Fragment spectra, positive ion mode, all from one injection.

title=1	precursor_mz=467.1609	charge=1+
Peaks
mass=181.0265, height=100 C5H10O5P+
mass=411.0969, height=46
mass=83.0500, height=41 C5H7O+
mass=175.0156, height=37 C6H8O4P+
mass=151.0158, height=24 C4H8O4P+
mass=467.1606, height=19 C19H33O9P2+ precursor
mass=355.0345, height=12 C11H17O9P2+ (loss of C8H16)
mass=98.9849, height=9 H4O4P+
mass=231.0779, height=7
mass=198.8346, height=5
mass=164.8539, height=5
Ion formula probably C19H33O9P2+. (p = 0.51). RT = 650 s

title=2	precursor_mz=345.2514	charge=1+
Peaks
mass=129.1028, height=100 C6H13N2O+
mass=84.0816, height=20 C5H10N+
mass=72.0817, height=19 C4H10N+
mass=246.1819, height=12 C11H24N3O3+ (loss of C5H9NO)
mass=228.1713, height=12 C11H22N3O2+ (loss of C5H11NO2)
mass=86.0972, height=8 C5H12N+
mass=70.0660, height=8 C4H8N+
mass=345.2556, height=7
mass=185.1655, height=5 C10H21N2O+ (loss of C6H12N2O3)
mass=147.1132, height=4
mass=183.1498, height=3
mass=171.1497, height=3
mass=116.0713, height=3
mass=229.1552, height=3
C16H33N4O4+; most likely C16H32N4O4 as [M+H]+. No structure assigned. A better scan would help confirm this. (p = 0.80). RT = 58 s.
Possible structures for C16H32N4O4 [M+H]+ (probability): Lys-Val-Val, CC(C)C(NC(=O)C(NC(=O)C(N)CCCCN)C(C)C)C(=O)O, p=32% | none of these, p=68%

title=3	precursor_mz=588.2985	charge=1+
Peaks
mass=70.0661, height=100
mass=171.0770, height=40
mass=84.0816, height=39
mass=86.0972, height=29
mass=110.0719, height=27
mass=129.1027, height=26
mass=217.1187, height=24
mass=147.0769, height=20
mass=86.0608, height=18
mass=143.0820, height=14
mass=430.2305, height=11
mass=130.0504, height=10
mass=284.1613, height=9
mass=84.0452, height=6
Low-mass fragments fit 171.0770 C7H11N2O3+, 147.0769 C5H11N2O3+, 143.0820 C6H11N2O2+, 130.0504 C5H8NO3+, 129.1027 C6H13N2O+, 110.0719 C5H8N3+, 86.0972 C5H12N+, 86.0608 C4H8NO+, 84.0816 C5H10N+, 84.0452 C4H6NO+. Possible markers: 110.0719 (histidine immonium), 86.0972 (leucine or isoleucine immonium), 84.0816 (lysine or pipecolate immonium). Formula: undetermined. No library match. RT = 85 s

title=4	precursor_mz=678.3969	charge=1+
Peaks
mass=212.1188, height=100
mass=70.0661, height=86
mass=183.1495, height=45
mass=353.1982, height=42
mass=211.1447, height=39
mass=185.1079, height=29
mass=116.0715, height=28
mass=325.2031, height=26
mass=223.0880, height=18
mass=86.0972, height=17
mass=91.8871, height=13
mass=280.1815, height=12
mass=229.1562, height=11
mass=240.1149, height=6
Low-mass fragments fit 116.0715 C5H10NO2+, 86.0972 C5H12N+. Possible markers: 86.0972 (leucine or isoleucine immonium). Formula: undetermined. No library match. RT = 382 s

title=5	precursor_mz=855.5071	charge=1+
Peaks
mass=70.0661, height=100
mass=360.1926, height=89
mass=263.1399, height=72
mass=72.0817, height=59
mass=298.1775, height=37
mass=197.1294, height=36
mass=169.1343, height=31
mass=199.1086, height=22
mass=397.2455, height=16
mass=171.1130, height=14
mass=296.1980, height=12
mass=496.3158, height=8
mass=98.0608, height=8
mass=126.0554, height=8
Low-mass fragments fit 169.1343 C9H17N2O+, 126.0554 C6H8NO2+, 98.0608 C5H8NO+. Formula: undetermined. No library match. RT = 358 s

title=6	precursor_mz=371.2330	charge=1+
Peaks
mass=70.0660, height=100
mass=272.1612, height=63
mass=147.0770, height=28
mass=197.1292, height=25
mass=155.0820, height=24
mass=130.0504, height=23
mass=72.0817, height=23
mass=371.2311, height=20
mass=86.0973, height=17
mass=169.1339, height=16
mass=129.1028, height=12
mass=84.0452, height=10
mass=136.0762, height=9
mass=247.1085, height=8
Low-mass fragments fit 169.1339 C9H17N2O+, 155.0820 C7H11N2O2+, 147.0770 C5H11N2O3+, 136.0762 C8H10NO+, 130.0504 C5H8NO3+, 129.1028 C6H13N2O+, 86.0973 C5H12N+, 84.0452 C4H6NO+. Possible markers: 86.0973 (leucine or isoleucine immonium). Formula: undetermined. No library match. RT = 136 s

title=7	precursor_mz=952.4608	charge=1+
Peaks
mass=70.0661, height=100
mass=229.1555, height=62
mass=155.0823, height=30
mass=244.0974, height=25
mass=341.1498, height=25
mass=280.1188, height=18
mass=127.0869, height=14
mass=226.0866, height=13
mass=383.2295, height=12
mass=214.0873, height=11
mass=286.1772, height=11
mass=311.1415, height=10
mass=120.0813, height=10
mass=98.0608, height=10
Low-mass fragments fit 155.0823 C7H11N2O2+, 127.0869 C6H11N2O+, 120.0813 C8H10N+, 98.0608 C5H8NO+. Formula: undetermined. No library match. RT = 347 s

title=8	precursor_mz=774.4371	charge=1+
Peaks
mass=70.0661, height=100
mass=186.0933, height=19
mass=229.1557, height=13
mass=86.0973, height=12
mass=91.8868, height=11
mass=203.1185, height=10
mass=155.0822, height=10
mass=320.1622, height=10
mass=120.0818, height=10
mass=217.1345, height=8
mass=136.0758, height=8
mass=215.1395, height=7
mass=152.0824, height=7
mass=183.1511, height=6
Low-mass fragments fit 155.0822 C7H11N2O2+, 152.0824 C7H10N3O+, 136.0758 C8H10NO+, 120.0818 C8H10N+, 86.0973 C5H12N+. Formula: undetermined. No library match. RT = 389 s

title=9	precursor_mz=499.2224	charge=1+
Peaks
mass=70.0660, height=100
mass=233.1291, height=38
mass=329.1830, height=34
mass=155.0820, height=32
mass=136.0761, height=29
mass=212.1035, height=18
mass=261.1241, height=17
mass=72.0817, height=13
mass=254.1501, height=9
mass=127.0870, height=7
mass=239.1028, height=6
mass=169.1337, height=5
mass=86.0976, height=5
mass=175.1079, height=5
Low-mass fragments fit 155.0820 C7H11N2O2+, 136.0761 C8H10NO+, 127.0870 C6H11N2O+. Possible markers: 136.0761 (tyrosine immonium). Formula: undetermined. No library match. RT = 140 s

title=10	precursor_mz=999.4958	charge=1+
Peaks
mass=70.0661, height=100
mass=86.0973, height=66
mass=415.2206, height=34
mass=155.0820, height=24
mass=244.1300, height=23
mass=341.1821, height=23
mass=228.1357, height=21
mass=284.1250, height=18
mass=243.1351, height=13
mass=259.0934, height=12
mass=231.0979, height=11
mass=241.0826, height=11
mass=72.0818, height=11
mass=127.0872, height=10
Low-mass fragments fit 155.0820 C7H11N2O2+, 127.0872 C6H11N2O+, 86.0973 C5H12N+. Possible markers: 86.0973 (leucine or isoleucine immonium). Formula: undetermined. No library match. RT = 311 s

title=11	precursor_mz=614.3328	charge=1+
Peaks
mass=261.1353, height=100 C13H17N4O2+
mass=70.0660, height=60 C4H8N+
mass=183.1499, height=58 C10H19N2O+
mass=211.1449, height=53 C11H19N2O2+
mass=289.1310, height=44 C14H17N4O3+
mass=116.0711, height=24 C5H10NO2+
mass=326.2071, height=21
mass=194.0571, height=17 C8H8N3O3+
mass=261.1614, height=7 C15H21N2O2+
mass=86.0978, height=6
mass=166.0627, height=6
mass=239.9291, height=5
mass=57.0251, height=3
Ion formula probably C30H44N7O7+. (p = 0.57). RT = 454 s

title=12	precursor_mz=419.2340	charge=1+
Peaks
mass=70.0660, height=100 C4H8N+
mass=187.1082, height=38 C8H15N2O3+
mass=127.0871, height=28 C6H11N2O+
mass=86.0972, height=20 C5H12N+
mass=155.0820, height=18 C7H11N2O2+
mass=197.1039, height=14 C8H13N4O2+
mass=244.1299, height=10 C10H18N3O4+ (loss of C8H17NOS)
mass=171.0769, height=10 C7H11N2O3+
mass=86.0609, height=8 C4H8NO+
mass=72.0817, height=7 C4H10N+
mass=214.1303, height=5
mass=183.1499, height=4 C10H19N2O+
mass=143.0820, height=4 C6H11N2O2+
mass=115.0872, height=4
Ion formula probably C18H35N4O5S+. This spectrum alone may not be enough to confirm it. (p = 0.57). RT = 91 s

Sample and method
Organism or sample type: Bifidobacterium longum
MS platform: Q Exactive
Extract: methanol-water 1:1
Time: 18 h
Method: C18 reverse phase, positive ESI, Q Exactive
Strain: ATCC 15697
Treatment: chemical mixture added
Project: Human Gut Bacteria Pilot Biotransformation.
